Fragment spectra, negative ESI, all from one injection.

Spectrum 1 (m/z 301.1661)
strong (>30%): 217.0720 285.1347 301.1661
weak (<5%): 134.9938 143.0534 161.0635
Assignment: Candidate ion formulas, none certain: C15H25O6-, score 0.77. Top candidate: [M-H]- of C15H26O6. If C15H25O6-: peaks explained: 285.1347 C14H21O6-, 217.0720 C9H13O6-. Energy setting: 27.5.

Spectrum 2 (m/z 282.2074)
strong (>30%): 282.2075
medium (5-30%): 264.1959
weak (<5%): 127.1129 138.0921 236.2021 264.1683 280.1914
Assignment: Ion formula C16H28NO3-; adduct and structure open. Energy setting: 27.5.

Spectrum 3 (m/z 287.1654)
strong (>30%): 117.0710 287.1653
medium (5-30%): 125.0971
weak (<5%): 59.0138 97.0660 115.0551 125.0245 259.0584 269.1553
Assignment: A weak lead: FA 18:6;O, C18H24O3, [M-H]-. (p = 0.69). Energy setting: 27.5.
Assigned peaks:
- 287.1653: C18H23O3- (precursor)
- 125.0971: C8H13O-
- 125.0245: C6H5O3-
- 117.0710: C9H9-

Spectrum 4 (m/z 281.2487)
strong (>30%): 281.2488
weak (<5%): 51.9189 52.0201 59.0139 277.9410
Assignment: C18H33O2-; most likely C18H34O2 as [M-H]-. No structure assigned. Energy setting: 27.5.

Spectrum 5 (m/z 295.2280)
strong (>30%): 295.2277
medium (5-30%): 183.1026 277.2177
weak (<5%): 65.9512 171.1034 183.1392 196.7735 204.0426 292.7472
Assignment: A weak lead: FA 18:2;O, C18H32O3, [M-H]-. (p = 0.52). Energy setting: 27.5.
Assigned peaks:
- 295.2277: C18H31O3- (precursor)
- 277.2177: C18H29O2- loss of H2O
- 183.1392: C11H19O2-
- 183.1026: C10H15O3-
- 171.1034: C9H15O3-

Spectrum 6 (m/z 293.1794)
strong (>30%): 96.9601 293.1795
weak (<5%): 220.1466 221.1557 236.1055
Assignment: Tentatively Myristyl sulfate, CCCCCCCCCCCCCCOS(=O)(=O)O or a related isomer (C14H30O4S, [M-H]-). Likely class: Organic sulfuric acids and derivatives. (p = 0.51). Energy setting: 27.5.
Assigned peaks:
- 293.1795: C14H29O4S- (precursor)
- 221.1557: C14H21O2- loss of H8O2S
- 96.9601: HO4S-
Candidates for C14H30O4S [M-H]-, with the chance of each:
- 0.51 Myristyl sulfate, CCCCCCCCCCCCCCOS(=O)(=O)O
- 0.11 sodium-tetradecyl-sulfate, CCCCC(CC)CCC(CC(C)C)OS(=O)(=O)O
- 0.38 none of these

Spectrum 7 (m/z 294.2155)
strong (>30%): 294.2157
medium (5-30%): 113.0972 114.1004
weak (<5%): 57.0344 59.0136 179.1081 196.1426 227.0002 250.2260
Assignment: Low-mass fragments fit 113.0972 C7H13O-, 57.0344 C3H5O-. Energy setting: 27.5.

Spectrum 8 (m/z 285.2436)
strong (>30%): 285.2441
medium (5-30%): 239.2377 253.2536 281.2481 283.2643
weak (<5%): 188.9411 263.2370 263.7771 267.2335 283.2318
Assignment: Ion formula C17H33O3-; adduct and structure open. Energy setting: 27.5.

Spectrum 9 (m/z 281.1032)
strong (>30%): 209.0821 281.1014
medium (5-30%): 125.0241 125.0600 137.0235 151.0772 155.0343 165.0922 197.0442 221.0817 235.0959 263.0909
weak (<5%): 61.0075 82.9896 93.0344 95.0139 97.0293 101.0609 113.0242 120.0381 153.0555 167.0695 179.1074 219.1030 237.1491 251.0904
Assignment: Candidate ion formulas, none certain: C14H17O6-, score 0.96. If C14H17O6-: peaks explained: 221.0817 C12H13O4-, 209.0821 C11H13O4-, 165.0922 C10H13O2-, 155.0343 C7H7O4-, 151.0772 C9H11O2-, 125.0600 C7H9O2-, 125.0241 C6H5O3-. Precursor loses C2H4O2 to 221.0817. Energy setting: 27.5.

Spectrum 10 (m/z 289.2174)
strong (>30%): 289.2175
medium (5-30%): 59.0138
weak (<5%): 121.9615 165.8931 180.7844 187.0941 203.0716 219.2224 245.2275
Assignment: A weak lead: FA 19:4, C19H30O2, [M-H]-. (p = 0.57). Energy setting: 27.5.
Assigned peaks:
- 289.2175: C19H29O2- (precursor)
- 245.2275: C18H29- loss of CO2
- 59.0138: C2H3O2-

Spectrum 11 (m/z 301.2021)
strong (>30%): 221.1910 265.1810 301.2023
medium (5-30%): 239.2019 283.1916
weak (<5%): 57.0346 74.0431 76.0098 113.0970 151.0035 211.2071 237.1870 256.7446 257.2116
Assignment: Tentatively xi-8-Hydroxyhexadecanedioic acid, O=C(O)CCCCCCCC(O)CCCCCCC(=O)O or a related isomer (C16H30O5, [M-H]-). Likely class: Fatty Acyls. (p = 0.51). Energy setting: 27.5.
Assigned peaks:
- 301.2023: C16H29O5- (precursor)
- 283.1916: C16H27O4- loss of H2O
- 265.1810: C16H25O3- loss of 2 H2O
- 257.2116: C15H29O3- loss of CO2
- 239.2019: C15H27O2- loss of CH2O3
- 221.1910: C15H25O- loss of CH4O4
Candidates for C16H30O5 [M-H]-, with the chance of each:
- 0.34 xi-8-Hydroxyhexadecanedioic acid, O=C(O)CCCCCCCC(O)CCCCCCC(=O)O
- 0.08 xi-7-Hydroxyhexadecanedioic acid, O=C(O)CCCCCCCCC(O)CCCCCC(=O)O
- 0.05 5-hydroxyhexadecanedioic acid, O=C(O)CCCCCCCCCCC(O)CCCC(=O)O
- 0.53 none of these

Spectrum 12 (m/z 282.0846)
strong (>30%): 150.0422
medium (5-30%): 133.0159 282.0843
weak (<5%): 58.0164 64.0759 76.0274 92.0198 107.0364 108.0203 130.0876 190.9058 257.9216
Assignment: Likely Guanosine, Nc1nc2c(ncn2C2OC(CO)C(O)C2O)c(=O)[nH]1 (C10H13N5O5, [M-H]-). Likely class: Purine nucleosides. (p = 0.82). Energy setting: 27.5.
Assigned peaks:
- 282.0843: C10H12N5O5- (precursor)
- 150.0422: C5H4N5O-
Candidates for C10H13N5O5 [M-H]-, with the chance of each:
- 0.82 Guanosine, Nc1nc2c(ncn2C2OC(CO)C(O)C2O)c(=O)[nH]1
- 0.18 none of these

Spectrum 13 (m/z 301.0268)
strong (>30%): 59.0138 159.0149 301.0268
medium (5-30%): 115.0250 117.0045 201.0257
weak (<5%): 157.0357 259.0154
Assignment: Candidate ion formulas, none certain: C7H14N2O7PS-, score 0.14. Low-mass fragments fit 59.0138 C2H3O2-. Energy setting: 27.5.

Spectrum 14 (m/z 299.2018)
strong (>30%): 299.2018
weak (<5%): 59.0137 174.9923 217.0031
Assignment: Tentative composition C20H27O2-. Energy setting: 27.5.

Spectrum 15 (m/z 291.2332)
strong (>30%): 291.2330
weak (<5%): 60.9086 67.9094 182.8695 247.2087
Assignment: Tentative composition C19H31O2-. Energy setting: 27.5.

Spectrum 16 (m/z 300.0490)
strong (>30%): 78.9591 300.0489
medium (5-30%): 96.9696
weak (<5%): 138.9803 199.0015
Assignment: [M-H]- of C8H16NO9P; best candidate, uncertain: N-Acetyl-D-Glucosamine 6-Phosphate, CC(=O)NC1C(O)OC(COP(=O)(O)O)C(O)C1O. Likely class: Organooxygen compounds. (p = 0.61). Energy setting: 27.5.
Assigned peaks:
- 300.0489: C8H15NO9P- (precursor)
- 96.9696: H2O4P-
- 78.9591: O3P-
Candidates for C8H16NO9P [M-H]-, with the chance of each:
- 0.61 N-Acetyl-D-Glucosamine 6-Phosphate, CC(=O)NC1C(O)OC(COP(=O)(O)O)C(O)C1O
- 0.07 CC(=O)NC(C=O)C(O)C(O)C(O)COP(=O)(O)O
- 0.32 none of these

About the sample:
Organism listed for the study: Taxus wallichiana var. chinensis
Instrument: Q Exactive
Study: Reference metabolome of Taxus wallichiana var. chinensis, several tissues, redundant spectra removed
